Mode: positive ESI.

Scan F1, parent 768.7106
57.0709;0.637 = C4H9+
69.0727;0.766
71.0865;1.000 = C5H11+
81.0663;0.314
83.0851;0.453 = C6H11+
97.1003;0.708 = C7H13+
109.1018;0.785 = C8H13+
123.1108;0.541
400.2770;0.316
523.4634;0.402
Which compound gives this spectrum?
Best ion formula, uncertain: C47H94NO6+. Class: Glycerolipids. (p = 0.85). Eluted at 1970 s.

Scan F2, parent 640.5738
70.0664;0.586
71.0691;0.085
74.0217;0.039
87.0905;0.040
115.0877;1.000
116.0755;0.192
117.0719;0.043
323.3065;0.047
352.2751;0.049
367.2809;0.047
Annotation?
By mass alone: 115.0877 C5H11N2O+, 70.0664 C4H8N+. Often a marker: 70.0664 (proline immonium); isomers are possible. Eluted at 1968 s.

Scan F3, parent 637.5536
69.0680;0.133
70.0662;0.423 = C4H8N+
89.1068;0.238 = C4H13N2+
97.0994;0.256 = C7H13+
113.0960;0.191 = C7H13O+
115.0875;1.000 = C5H11N2O+
116.0697;0.499 = C5H10NO2+
121.1017;0.114 = C9H13+
305.2878;0.279 = C21H37O+
347.3009;0.184
What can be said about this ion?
Best ion formula, uncertain: C38H73N2O5+. Class: Carboxylic acids and derivatives. (p = 0.64). Eluted at 1970 s.
Possible structures for C38H72N2O5 [M+H]+ (probability): CCCCCCC=CCCCCCCCC(=O)OC(CCCCCCCC)CCCCCCCC(=O)NC(CCCN)C(=O)O 0.14 | CCCCCCCCC=CCCCC(CCCCCCCC(=O)NC(CCCN)C(=O)O)OC(=O)CCCCCCCCCC 0.08 | CCCCCC=CCCCCCCCC(=O)OC(CCCCCCCCC)CCCCCCCC(=O)NC(CCCN)C(=O)O 0.06 | CCCCCCCCC=CCCCCCCCCCCCC(=O)OC(CCCC)CCCCCC(=O)NC(CCCN)C(=O)O 0.04 | CCCCCCCCC=CCCCCCCCCCC(=O)OC(CCCCCC)CCCCCC(=O)NC(CCCN)C(=O)O 0.04 | other 0.64

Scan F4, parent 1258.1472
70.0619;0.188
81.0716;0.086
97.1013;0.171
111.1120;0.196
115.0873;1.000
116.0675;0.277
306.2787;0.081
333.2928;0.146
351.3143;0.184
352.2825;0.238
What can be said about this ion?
By mass alone: 115.0873 C5H11N2O+, 97.1013 C7H13+, 81.0716 C6H9+. Eluted at 1988 s.

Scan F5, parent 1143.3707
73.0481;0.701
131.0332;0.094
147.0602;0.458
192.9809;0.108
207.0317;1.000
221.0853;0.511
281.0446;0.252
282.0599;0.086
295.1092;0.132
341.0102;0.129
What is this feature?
Likely siloxane background ion. (p = 0.95). Eluted at 1975 s.

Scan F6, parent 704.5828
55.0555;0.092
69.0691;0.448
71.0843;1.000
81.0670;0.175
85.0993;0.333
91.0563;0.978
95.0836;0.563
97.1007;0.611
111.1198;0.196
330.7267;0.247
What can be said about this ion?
By mass alone: 97.1007 C7H13+, 71.0843 C5H11+, 69.0691 C5H9+, 55.0555 C4H7+. Eluted at 1979 s.

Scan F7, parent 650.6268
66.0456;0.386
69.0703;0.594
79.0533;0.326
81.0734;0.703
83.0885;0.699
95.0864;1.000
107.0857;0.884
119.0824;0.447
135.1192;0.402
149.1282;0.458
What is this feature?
By mass alone: 95.0864 C7H11+, 69.0703 C5H9+. Eluted at 1980 s.

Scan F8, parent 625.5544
57.0707;0.084 = C4H9+
70.0663;0.341 = C4H8N+
97.0719;0.059
97.0995;0.080 = C7H13+
115.0875;1.000 = C5H11N2O+
141.0656;0.065 = C6H9N2O2+
333.2864;0.067
352.2825;0.236 = C21H38NO3+
366.2949;0.060
369.3116;0.058 = C21H41N2O3+
Annotation?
Likely formula C37H72N2O5 ([M+H]+, ion C37H73N2O5+). Class: Carboxylic acids and derivatives. (p = 0.93). Eluted at 1967 s.
Possible structures for C37H72N2O5 [M+H]+ (probability): CCCCCCCCCCCCCCCC(=O)OC(CCCCCCCCCCCCC)CC(=O)NC(CCCN)C(=O)O 0.16 | CCCCCCCCCCCCCCCC(=O)OC(CCCCCCCC)CCCCCCC(=O)NC(CCCN)C(=O)O 0.12 | other 0.72

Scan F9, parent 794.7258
57.0694;1.000 = C4H9+
58.0742;0.301
69.0669;0.519
71.0865;0.754 = C5H11+
79.0539;0.302 = C6H7+
81.0697;0.730 = C6H9+
83.0837;0.247 = C6H11+
95.0806;0.210
137.1333;0.294 = C10H17+
535.4838;0.399
Identity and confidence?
Best ion formula, uncertain: C49H96NO6+. Eluted at 1967 s.

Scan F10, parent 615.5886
57.0714;0.414 = C4H9+
81.0675;1.000
83.0876;0.411
93.0662;0.408
95.0847;0.489 = C7H11+
107.0860;0.248 = C8H11+
109.1020;0.806 = C8H13+
121.1017;0.323 = C9H13+
123.1192;0.248
163.1438;0.256
Best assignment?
Best ion formula, uncertain: C45H75+. (p = 0.52). Eluted at 1999 s.

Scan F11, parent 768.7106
57.0699;1.000 = C4H9+
67.0534;0.270 = C5H7+
69.0692;0.310 = C5H9+
71.0845;0.737 = C5H11+
81.0679;0.643
83.0876;0.364
95.0854;0.548 = C7H11+
101.0976;0.510 = C6H13O+
106.0770;0.544
109.0983;0.482
What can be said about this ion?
Best ion formula, uncertain: C47H94NO6+. Eluted at 1984 s.

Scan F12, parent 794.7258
57.0705;0.467 = C4H9+
67.0530;0.563 = C5H7+
69.0689;0.747 = C5H9+
71.0844;0.431 = C5H11+
81.0688;0.890 = C6H9+
85.0655;0.339 = C5H9O+
95.0861;1.000 = C7H11+
97.1017;0.443 = C7H13+
135.1119;0.305
211.1990;0.329
Which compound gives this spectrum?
Likely formula C49H92O6 ([M+NH4]+, ion C49H96NO6+). (p = 0.85). Eluted at 1980 s.

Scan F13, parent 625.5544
57.0592;0.073
70.0653;0.360 = C4H8N+
81.0693;0.119 = C6H9+
83.0868;0.095 = C6H11+
99.0681;0.097
114.0548;0.107 = C5H8NO2+
115.0868;1.000 = C5H11N2O+
116.0726;0.136
333.2892;0.098 = C21H37N2O+
352.2817;0.109 = C21H38NO3+
Identity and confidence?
Likely formula C37H72N2O5 ([M+H]+, ion C37H73N2O5+). Class: Carboxylic acids and derivatives. (p = 0.92). Eluted at 2004 s.
Possible structures for C37H72N2O5 [M+H]+ (probability): Ornithine-containing lipid, CC(C)CCCCCCCCCCCC(=O)OC(CCCCCCCCCCCC(C)C)CC(=O)NC(CCCN)C(=O)O 0.13 | other 0.87

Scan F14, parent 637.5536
69.0688;0.049 = C5H9+
70.0670;0.409 = C4H8N+
83.0829;0.052
95.0858;0.158 = C7H11+
115.0862;1.000 = C5H11N2O+
133.0900;0.042
135.1171;0.041 = C10H15+
177.1650;0.104 = C13H21+
216.0727;0.068
352.2826;0.046 = C21H38NO3+
Annotation?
Likely formula C38H72N2O5 ([M+H]+, ion C38H73N2O5+). Class: Carboxylic acids and derivatives. (p = 0.92). Eluted at 1972 s.
Possible structures for C38H72N2O5 [M+H]+ (probability): CCCCCCCCC=CCCCCCCCC(=O)OC(CCCCCCC)CCCCCCC(=O)NC(CCCN)C(=O)O 0.12 | CCCCCCC=CCCCCCCCC(=O)OC(CCCCCCCC)CCCCCCCC(=O)NC(CCCN)C(=O)O 0.04 | CCCCCCCCC=CCCCCCCCC(=O)OC(CCCCCCCCCCCC)CC(=O)NC(CCCN)C(=O)O (in silico) 0.04 | CCCCCCCCC=CCCCCCCCCCC(=O)OC(CCCCCC)CCCCCC(=O)NC(CCCN)C(=O)O 0.03 | other 0.77

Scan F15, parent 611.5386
70.0659;1.000 = C4H8N+
74.0258;0.153
83.0853;0.072 = C6H11+
113.0667;0.082
115.0861;0.824 = C5H11N2O+
116.0707;0.069 = C5H10NO2+
123.1127;0.068
125.1385;0.081
133.1031;0.169 = C10H13+
369.3025;0.116 = C22H41O4+
Best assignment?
Best ion formula, uncertain: C36H71N2O5+. (p = 0.69). Eluted at 1999 s.

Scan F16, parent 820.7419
67.0549;1.000 = C5H7+
69.0679;0.689
81.0714;0.818 = C6H9+
95.0846;0.831 = C7H11+
109.0971;0.827
135.1182;0.449 = C10H15+
161.1231;0.507
256.2597;0.271
327.2846;0.404
563.4910;0.293
Which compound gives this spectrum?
Best ion formula, uncertain: C51H98NO6+. (p = 0.79). Eluted at 1974 s.

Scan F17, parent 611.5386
70.0658;0.898 = C4H8N+
81.0694;0.138 = C6H9+
83.0835;0.140
115.0872;1.000 = C5H11N2O+
116.0666;0.055
219.2151;0.081
291.2786;0.062 = C19H35N2+
305.2695;0.069 = C17H37O4+
351.3002;0.053 = C21H39N2O2+
352.2906;0.116
What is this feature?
Best ion formula, uncertain: C36H71N2O5+. (p = 0.69). Eluted at 1972 s.

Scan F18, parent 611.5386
67.0561;0.095 = C5H7+
70.0661;0.742 = C4H8N+
91.0595;0.076
111.1172;0.068 = C8H15+
112.0679;0.059
115.0858;1.000 = C5H11N2O+
309.2831;0.056
327.3311;0.117
333.2888;0.065 = C21H37N2O+
352.2943;0.063
What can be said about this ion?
Best ion formula, uncertain: C36H71N2O5+. (p = 0.69). Eluted at 1985 s.

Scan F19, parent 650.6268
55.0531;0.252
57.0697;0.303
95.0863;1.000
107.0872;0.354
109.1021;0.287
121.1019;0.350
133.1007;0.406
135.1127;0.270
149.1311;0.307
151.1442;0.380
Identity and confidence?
By mass alone: 121.1019 C9H13+, 109.1021 C8H13+, 107.0872 C8H11+, 95.0863 C7H11+, 57.0697 C4H9+, 55.0531 C4H7+. Eluted at 1993 s.

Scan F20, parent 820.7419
57.0714;1.000 = C4H9+
67.0542;0.380 = C5H7+
81.0630;0.503
83.0826;0.478
95.0815;0.682
109.0984;0.439
123.1157;0.528 = C9H15+
149.1268;0.269
239.2318;0.274
537.4901;0.304 = C34H65O4+
What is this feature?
Likely formula C51H94O6 ([M+NH4]+, ion C51H98NO6+). (p = 0.82). Eluted at 2003 s.

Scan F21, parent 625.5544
67.0549;0.102 = C5H7+
70.0649;0.489 = C4H8N+
83.0879;0.164
101.0982;0.075
113.0727;0.073 = C5H9N2O+
115.0866;1.000 = C5H11N2O+
116.0713;0.086 = C5H10NO2+
133.0926;0.071
351.2983;0.070 = C21H39N2O2+
365.3159;0.067 = C22H41N2O2+
Best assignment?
Likely formula C37H72N2O5 ([M+H]+, ion C37H73N2O5+). Class: Carboxylic acids and derivatives. (p = 0.92). Eluted at 1993 s.
Possible structures for C37H72N2O5 [M+H]+ (probability): CCCCCCCCCCCCCCCC(=O)OC(CCCCCCCCCCCCC)CC(=O)NC(CCCN)C(=O)O 0.16 | CCCCCCCCCCCCCCCC(=O)OC(CCCCCCCC)CCCCCCC(=O)NC(CCCN)C(=O)O 0.12 | other 0.72

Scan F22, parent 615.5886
58.0789;1.000
109.0964;0.388
119.0872;0.702 = C9H11+
121.0989;0.583
133.1005;0.681 = C10H13+
156.9220;0.361
221.2227;0.318
242.2430;0.433
385.3820;0.614 = C28H49+
425.4061;0.242
Which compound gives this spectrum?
A weak lead: CE 18:1, C45H78O2, [M+H-2H2O]+. (p = 0.63). Eluted at 1973 s.

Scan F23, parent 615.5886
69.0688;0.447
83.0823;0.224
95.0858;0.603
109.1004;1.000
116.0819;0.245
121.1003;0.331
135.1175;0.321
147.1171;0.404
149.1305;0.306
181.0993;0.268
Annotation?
By mass alone: 135.1175 C10H15+, 69.0688 C5H9+. Eluted at 1997 s.

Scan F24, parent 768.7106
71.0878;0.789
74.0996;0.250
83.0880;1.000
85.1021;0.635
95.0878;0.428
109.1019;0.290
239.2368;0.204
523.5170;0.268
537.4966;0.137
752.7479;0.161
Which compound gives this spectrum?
Best ion formula, uncertain: C47H94NO6+. Much of the strong signal is not assigned to this ion. Eluted at 1982 s.

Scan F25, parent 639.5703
70.0662;1.000 = C4H8N+
78.0286;0.057
97.0974;0.118
98.0627;0.079
115.0867;0.878 = C5H11N2O+
133.0969;0.071 = C5H13N2O2+
151.1466;0.129 = C11H19+
163.1482;0.060 = C12H19+
347.2939;0.082
365.2923;0.054
Identity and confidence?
Likely formula C38H74N2O5 ([M+H]+, ion C38H75N2O5+). A better scan would help confirm this. (p = 0.80). Eluted at 1981 s.
Possible structures for C38H74N2O5 [M+H]+ (probability): CCCCCCCCCCCCCCCC(=O)OC(CCCCCCCCCCCCCC)CC(=O)NC(CCCN)C(=O)O 0.10 | CCCCCCCCCCCCCC(=O)OC(CCCCCCCCCC)CCCCCCCC(=O)NC(CCCN)C(=O)O 0.05 | CCCCCCCCCCCCCCC(=O)OC(CCCCCCCCC)CCCCCCCC(=O)NC(CCCN)C(=O)O 0.04 | 5-amino-2-(9-tridecanoyloxyicosanoylamino)pentanoic acid, CCCCCCCCCCCCC(=O)OC(CCCCCCCCCCC)CCCCCCCC(=O)NC(CCCN)C(=O)O 0.03 | other 0.78

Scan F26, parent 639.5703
70.0656;0.696 = C4H8N+
83.0834;0.119
98.0599;0.132 = C5H8NO+
115.0863;1.000 = C5H11N2O+
116.0754;0.114
133.0978;0.220 = C5H13N2O2+
159.0743;0.076
254.2418;0.122
305.2913;0.083
383.3161;0.097 = C23H43O4+
Identity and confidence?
Likely formula C38H74N2O5 ([M+H]+, ion C38H75N2O5+). Class: Carboxylic acids and derivatives. (p = 0.95). Eluted at 1967 s.
Possible structures for C38H74N2O5 [M+H]+ (probability): CCCCCCCCCCCCCCCCC(=O)OC(CCCCCCCCCCCCC)CC(=O)NC(CCCN)C(=O)O (in silico) 0.08 | CCCCCCCCCCCCCCCCC(=O)OC(CCCCCCCC)CCCCCCC(=O)NC(CCCN)C(=O)O 0.03 | CC(C)CCCCCCCCCCCCCC(=O)OC(CCCCCCCCCCC(C)C)CC(=O)NC(CCCN)C(=O)O (in silico) 0.03 | other 0.86

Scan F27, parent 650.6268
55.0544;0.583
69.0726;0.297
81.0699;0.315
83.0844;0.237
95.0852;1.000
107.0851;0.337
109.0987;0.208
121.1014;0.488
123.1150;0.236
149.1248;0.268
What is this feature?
By mass alone: 83.0844 C6H11+, 55.0544 C4H7+. Eluted at 1978 s.

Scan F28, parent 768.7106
57.0713;1.000 = C4H9+
71.0834;0.353
83.0862;0.400 = C6H11+
85.0668;0.209 = C5H9O+
85.0993;0.846
109.0999;0.298 = C8H13+
111.1109;0.315
125.1309;0.414 = C9H17+
137.1295;0.336
523.4743;0.432 = C33H63O4+
Annotation?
Best ion formula, uncertain: C47H94NO6+. Class: Glycerolipids. (p = 0.85). Eluted at 1969 s.

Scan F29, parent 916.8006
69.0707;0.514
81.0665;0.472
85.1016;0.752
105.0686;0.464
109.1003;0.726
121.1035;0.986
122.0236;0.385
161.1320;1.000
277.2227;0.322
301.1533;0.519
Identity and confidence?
By mass alone: 85.1016 C6H13+, 69.0707 C5H9+. Eluted at 1985 s.

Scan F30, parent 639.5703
55.0563;0.040
70.0669;0.501 = C4H8N+
79.0553;0.059 = C6H7+
83.0861;0.165 = C6H11+
93.0682;0.073 = C7H9+
115.0881;1.000 = C5H11N2O+
116.0722;0.131 = C5H10NO2+
135.1149;0.089
366.3094;0.096
371.3384;0.068
Annotation?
[M+H]+ of C38H74N2O5; a weak lead is 5-amino-2-(7-henicosanoyloxydodecanoylamino)pentanoic acid, CCCCCCCCCCCCCCCCCCCCC(=O)OC(CCCCC)CCCCCC(=O)NC(CCCN)C(=O)O or something close to it. Class: Carboxylic acids and derivatives. (p = 0.52). Eluted at 1994 s.

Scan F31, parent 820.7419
55.0549;0.456 = C4H7+
57.0709;1.000 = C4H9+
74.0945;0.438
79.0547;0.731 = C6H7+
83.0467;0.381
83.0849;0.397 = C6H11+
95.0850;0.684 = C7H11+
97.1007;0.327 = C7H13+
113.1345;0.599
123.1102;0.426
What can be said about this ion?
Best ion formula, uncertain: C51H98NO6+. Eluted at 2001 s.

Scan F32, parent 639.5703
57.0715;0.107 = C4H9+
70.0651;0.506 = C4H8N+
71.0486;0.121 = C4H7O+
81.0697;0.097 = C6H9+
87.0972;0.073
109.1011;0.100 = C8H13+
115.0877;1.000 = C5H11N2O+
116.0750;0.217
151.1476;0.070 = C11H19+
365.3202;0.134 = C22H41N2O2+
What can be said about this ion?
Likely formula C38H74N2O5 ([M+H]+, ion C38H75N2O5+). Class: Carboxylic acids and derivatives. (p = 0.92). Eluted at 1968 s.
Possible structures for C38H74N2O5 [M+H]+ (probability): CCCCCCCCCCCCCCCCC(=O)OC(CCCCCCCCCCCCC)CC(=O)NC(CCCN)C(=O)O (in silico) 0.08 | CCCCCCCCCCCCCCCCC(=O)OC(CCCCCCCC)CCCCCCC(=O)NC(CCCN)C(=O)O 0.03 | CC(C)CCCCCCCCCCCCCC(=O)OC(CCCCCCCCCCC(C)C)CC(=O)NC(CCCN)C(=O)O (in silico) 0.03 | other 0.86

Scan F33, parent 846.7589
81.0699;1.000 = C6H9+
83.0847;0.180 = C6H11+
93.0661;0.034
99.0829;0.138
109.0969;0.091
189.1685;0.120
207.0438;0.073
281.0533;0.032
281.8225;0.062
532.9672;0.030
Annotation?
Likely formula C53H96O6 ([M+NH4]+, ion C53H100NO6+). Class: Glycerolipids. (p = 0.82). Eluted at 1991 s.

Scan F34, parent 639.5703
70.0642;0.549 = C4H8N+
81.0709;0.065 = C6H9+
97.0948;0.079
115.0859;1.000 = C5H11N2O+
125.0905;0.102
133.1004;0.077 = C10H13+
135.1171;0.084 = C10H15+
319.3112;0.141 = C21H39N2+
365.3170;0.081 = C22H41N2O2+
366.3015;0.098 = C22H40NO3+
What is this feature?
Likely formula C38H74N2O5 ([M+H]+, ion C38H75N2O5+). Class: Carboxylic acids and derivatives. (p = 0.93). Eluted at 1993 s.
Possible structures for C38H74N2O5 [M+H]+ (probability): CCCCCCCCCCCCCCCC(=O)OC(CCCCCCCCCCCCCC)CC(=O)NC(CCCN)C(=O)O 0.14 | CCCCCCCCCCCCCC(=O)OC(CCCCCCCCCC)CCCCCCCC(=O)NC(CCCN)C(=O)O 0.06 | CCCCCCCCCCCCCCC(=O)OC(CCCCCCCCC)CCCCCCCC(=O)NC(CCCN)C(=O)O 0.05 | 5-amino-2-(9-tridecanoyloxyicosanoylamino)pentanoic acid, CCCCCCCCCCCCC(=O)OC(CCCCCCCCCCC)CCCCCCCC(=O)NC(CCCN)C(=O)O 0.04 | other 0.71

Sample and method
Species: Streptomyces sp.
MS platform: 6530A Q-TOF LC/MS
Study design: Extracts of environmental Streptomyces and Nocardia actinobacterial isolates from Mexico were profiled by LC-MS/MS for natural products discovery. The design is a survey of isolates without treatment groups.
Latitude and longitude as deposited: 26.59 N, 102.03 W
Strain: CC228A
Dataset: Mexican Actinobacterial Isolates
MassIVE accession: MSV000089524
